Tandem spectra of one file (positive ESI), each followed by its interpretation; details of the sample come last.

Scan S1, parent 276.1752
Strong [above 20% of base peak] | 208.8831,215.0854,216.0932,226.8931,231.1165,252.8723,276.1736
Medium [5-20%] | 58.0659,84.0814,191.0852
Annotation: [M+H]+ of C20H21N; best candidate, uncertain: cyclobenzaprine, CN(C)CCC=C1c2ccccc2C=Cc2ccccc21. It comes off at 269 s.

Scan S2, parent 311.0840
Strong [above 20% of base peak] | 79.0548 [C6H7+],81.0705 [C6H9+],93.0703 [C7H9+],95.0860 [C7H11+],107.0859 [C8H11+],119.0858 [C9H11+],123.0806 [C8H11O+],125.0963 [C8H13O+],275.2004,293.2107
Annotation: Best ion formula, uncertain: C12H15N4O4S+. This scan alone may not settle the call. It comes off at 270 s.
Structure candidates for C12H14N4O4S [M+H]+, most likely first: Sulfadimethoxine, COc1cc(NS(=O)(=O)c2ccc(N)cc2)nc(OC)n1: 17%; Sulfadoxine, COc1ncnc(NS(=O)(=O)c2ccc(N)cc2)c1OC: 5%; something else: 78%

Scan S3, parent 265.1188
Strong [above 20% of base peak] | 93.0703 [C7H9+],95.0496 [C6H7O+],117.0702 [C9H9+],127.1120,145.0649 [C10H9O+],167.0704 [C9H11O3+],173.0599 [C11H9O2+],190.0626 [C11H10O3+•],205.0860 [C12H13O3+],217.0856
Annotation: Best ion formula, uncertain: C13H17N2O4+. It comes off at 270 s.

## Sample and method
Source given for the study: chemicals
Mass spectrometer: Q Exactive Plus
Study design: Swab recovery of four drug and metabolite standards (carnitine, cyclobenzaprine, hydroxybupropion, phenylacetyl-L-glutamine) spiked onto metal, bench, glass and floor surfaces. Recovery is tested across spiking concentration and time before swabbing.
Material: hydroxybupropion
Time: 20160 min
Setting: Metal surface
Dose: 0.01 uM
Project: Swabbing Project Massive Documents data
